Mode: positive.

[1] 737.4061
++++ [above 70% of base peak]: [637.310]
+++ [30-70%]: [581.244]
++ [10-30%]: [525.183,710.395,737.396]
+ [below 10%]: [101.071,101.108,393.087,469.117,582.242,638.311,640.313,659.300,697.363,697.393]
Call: Losses from the precursor: HCN to 710.395. By mass alone: 101.108 C5H13N2+. No formula scored well. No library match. Elutes at 2.6 min.

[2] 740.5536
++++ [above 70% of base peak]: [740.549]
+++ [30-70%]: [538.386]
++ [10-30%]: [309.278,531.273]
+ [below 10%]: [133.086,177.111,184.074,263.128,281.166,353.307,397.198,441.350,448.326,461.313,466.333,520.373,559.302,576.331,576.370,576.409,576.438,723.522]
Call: Formula candidates: C42H79NO7P+ 0.23. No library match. Elutes at 2.8 min.

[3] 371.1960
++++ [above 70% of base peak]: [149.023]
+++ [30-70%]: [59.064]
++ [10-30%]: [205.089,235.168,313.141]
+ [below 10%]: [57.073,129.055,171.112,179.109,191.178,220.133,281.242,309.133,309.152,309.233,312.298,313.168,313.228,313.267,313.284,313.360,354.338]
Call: Best ion formula, uncertain: C21H27N2O4+. Elutes at 2.9 min.
Peak assignments: m/z 235.168 C15H23O2+; m/z 149.023 C8H5O3+

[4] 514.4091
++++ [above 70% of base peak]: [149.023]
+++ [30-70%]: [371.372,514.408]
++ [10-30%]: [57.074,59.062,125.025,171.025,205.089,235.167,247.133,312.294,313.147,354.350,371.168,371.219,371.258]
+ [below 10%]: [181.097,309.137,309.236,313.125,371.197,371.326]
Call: Best ion formula, uncertain: C29H56NO6+. Elutes at 2.9 min.

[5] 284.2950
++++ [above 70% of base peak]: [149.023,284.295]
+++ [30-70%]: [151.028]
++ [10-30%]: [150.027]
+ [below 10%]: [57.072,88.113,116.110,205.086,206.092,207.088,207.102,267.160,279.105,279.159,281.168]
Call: Best ion formula, uncertain: C18H38NO+. Much of the strong signal is not assigned to this ion. Elutes at 3.0 min.

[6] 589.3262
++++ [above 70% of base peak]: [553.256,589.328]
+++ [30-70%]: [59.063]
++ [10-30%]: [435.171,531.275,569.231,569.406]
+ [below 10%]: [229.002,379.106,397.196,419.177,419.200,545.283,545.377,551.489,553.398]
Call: Best ion formula, uncertain: C35H45N2O6+. Another ion of the same compound would help confirm this. Much of the strong signal is not assigned to this ion. Elutes at 3.0 min.

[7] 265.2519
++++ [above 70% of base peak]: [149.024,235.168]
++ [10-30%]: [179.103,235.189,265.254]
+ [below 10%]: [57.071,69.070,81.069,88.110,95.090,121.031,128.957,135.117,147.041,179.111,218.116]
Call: Best ion formula, uncertain: C18H33O+. Another ion of the same compound would help confirm this. Much of the strong signal is not assigned to this ion. Elutes at 3.0 min.

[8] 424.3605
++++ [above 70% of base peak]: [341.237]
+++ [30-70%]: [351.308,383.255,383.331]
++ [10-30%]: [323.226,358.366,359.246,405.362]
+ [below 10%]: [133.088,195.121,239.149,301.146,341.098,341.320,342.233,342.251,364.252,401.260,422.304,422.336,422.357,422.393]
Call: Best ion formula, uncertain: C22H50NO6+. This spectrum alone may not be enough to confirm it. Much of the strong signal is not assigned to this ion. Elutes at 3.1 min.

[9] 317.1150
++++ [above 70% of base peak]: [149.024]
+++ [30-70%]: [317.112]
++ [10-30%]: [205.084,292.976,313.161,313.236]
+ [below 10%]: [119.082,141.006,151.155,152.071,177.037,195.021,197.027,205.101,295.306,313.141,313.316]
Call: Best ion formula, uncertain: C16H22KO4+. Another ion of the same compound would help confirm this. Elutes at 3.4 min.
Peak assignments: m/z 317.112 precursor; m/z 149.024 C8H5O3+

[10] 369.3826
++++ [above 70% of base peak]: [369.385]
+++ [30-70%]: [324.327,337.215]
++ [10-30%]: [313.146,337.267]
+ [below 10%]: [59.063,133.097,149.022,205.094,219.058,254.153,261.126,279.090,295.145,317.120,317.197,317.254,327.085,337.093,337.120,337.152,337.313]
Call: Best ion formula, uncertain: C23H49N2O+. Elutes at 3.4 min.

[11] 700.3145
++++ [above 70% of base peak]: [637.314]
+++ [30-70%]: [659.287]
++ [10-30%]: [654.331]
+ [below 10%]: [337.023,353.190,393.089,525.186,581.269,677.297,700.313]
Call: Formula candidates: C33H50NO15+ 0.18. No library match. Elutes at 3.4 min.

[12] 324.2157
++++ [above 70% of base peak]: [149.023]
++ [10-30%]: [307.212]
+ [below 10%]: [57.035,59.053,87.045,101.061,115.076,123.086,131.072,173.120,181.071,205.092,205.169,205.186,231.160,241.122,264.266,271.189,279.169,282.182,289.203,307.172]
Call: Best ion formula, uncertain: C18H30NO4+. Elutes at 3.5 min.
Peak assignments: m/z 271.189 C15H27O4+ (C3H3N lost); m/z 149.023 C8H5O3+; m/z 115.076 C6H11O2+; m/z 87.045 C4H7O2+; m/z 57.035 C3H5O+

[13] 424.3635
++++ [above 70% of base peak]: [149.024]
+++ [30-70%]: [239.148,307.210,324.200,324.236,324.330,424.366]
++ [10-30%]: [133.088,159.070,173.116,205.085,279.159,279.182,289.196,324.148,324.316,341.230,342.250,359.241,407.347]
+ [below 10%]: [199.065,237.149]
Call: Best ion formula, uncertain: C22H50NO6+. Elutes at 3.5 min.

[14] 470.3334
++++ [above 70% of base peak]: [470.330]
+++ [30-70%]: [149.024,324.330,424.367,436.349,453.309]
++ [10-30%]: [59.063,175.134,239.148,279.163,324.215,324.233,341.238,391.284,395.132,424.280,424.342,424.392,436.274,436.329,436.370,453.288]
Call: Losses from the precursor: NH3 to 453.309, H2S to 436.349. No formula scored well. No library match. Elutes at 3.5 min.

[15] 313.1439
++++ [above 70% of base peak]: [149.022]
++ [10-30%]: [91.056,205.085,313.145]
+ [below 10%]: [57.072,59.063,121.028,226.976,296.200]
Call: Composition C19H21O4+; not identified further. This scan alone may not settle the call. Elutes at 3.5 min.

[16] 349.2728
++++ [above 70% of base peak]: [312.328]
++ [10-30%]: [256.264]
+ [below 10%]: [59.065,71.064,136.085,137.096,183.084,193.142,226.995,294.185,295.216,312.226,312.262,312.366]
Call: Best ion formula, uncertain: C20H38NaO3+. Another ion of the same compound would help confirm this. Much of the strong signal is not assigned to this ion. Elutes at 3.7 min.

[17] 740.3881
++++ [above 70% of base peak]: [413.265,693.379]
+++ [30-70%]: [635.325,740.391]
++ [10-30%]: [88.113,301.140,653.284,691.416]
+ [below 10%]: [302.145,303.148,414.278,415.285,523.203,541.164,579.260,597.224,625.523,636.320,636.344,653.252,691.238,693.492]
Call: By mass alone: 88.113 C5H14N+. Formula candidates: C34H62NO14S+ 0.11. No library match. Elutes at 3.7 min.

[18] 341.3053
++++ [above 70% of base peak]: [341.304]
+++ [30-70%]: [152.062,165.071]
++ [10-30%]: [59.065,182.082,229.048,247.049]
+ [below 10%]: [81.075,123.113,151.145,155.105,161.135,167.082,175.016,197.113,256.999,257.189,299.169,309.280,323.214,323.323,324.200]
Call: Losses from the precursor: CH4O to 309.280. No formula scored well. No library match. Elutes at 3.7 min.

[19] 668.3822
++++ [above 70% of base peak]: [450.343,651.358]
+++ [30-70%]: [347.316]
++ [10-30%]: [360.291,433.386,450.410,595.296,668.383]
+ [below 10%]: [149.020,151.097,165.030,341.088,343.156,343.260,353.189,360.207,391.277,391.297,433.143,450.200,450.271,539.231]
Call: Losses from the precursor: NH3 to 651.358. No formula scored well. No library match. Elutes at 3.7 min.

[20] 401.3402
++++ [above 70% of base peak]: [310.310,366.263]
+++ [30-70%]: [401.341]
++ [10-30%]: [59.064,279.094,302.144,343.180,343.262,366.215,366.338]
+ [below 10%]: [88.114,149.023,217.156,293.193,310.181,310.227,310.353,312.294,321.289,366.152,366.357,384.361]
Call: Best ion formula, uncertain: C27H45O2+. This scan alone may not settle the call. Much of the strong signal is not assigned to this ion. Elutes at 3.8 min.

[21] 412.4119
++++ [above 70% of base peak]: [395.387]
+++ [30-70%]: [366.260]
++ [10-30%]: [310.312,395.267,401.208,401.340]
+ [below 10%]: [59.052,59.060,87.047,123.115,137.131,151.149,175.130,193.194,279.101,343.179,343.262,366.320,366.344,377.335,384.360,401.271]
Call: Best ion formula, uncertain: C26H54NO2+. Elutes at 3.8 min.
Peak assignments: m/z 395.387 C26H51O2+ (NH3 lost); m/z 310.312 C20H40NO+; m/z 151.149 C11H19+

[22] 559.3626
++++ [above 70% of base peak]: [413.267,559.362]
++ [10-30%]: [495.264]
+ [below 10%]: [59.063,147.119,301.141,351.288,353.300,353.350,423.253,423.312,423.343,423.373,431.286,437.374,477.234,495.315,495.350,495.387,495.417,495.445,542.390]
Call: Best ion formula, uncertain: C33H51O7+. Elutes at 3.9 min.
Peak assignments: m/z 559.362 precursor; m/z 495.350 C32H47O4+ (CH2O2 + H2O lost); m/z 423.312 C25H43O5+; m/z 413.267 C26H37O4+; m/z 351.288 C22H39O3+

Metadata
Source: Mus musculus
Material: retinal tissue
Genotype: ABCA1/ABCG1 double knockout, RPE specific (Tyrosinase Cre)
Sex: male
Time: 1 year old
Method: QTOF positive mode
Title: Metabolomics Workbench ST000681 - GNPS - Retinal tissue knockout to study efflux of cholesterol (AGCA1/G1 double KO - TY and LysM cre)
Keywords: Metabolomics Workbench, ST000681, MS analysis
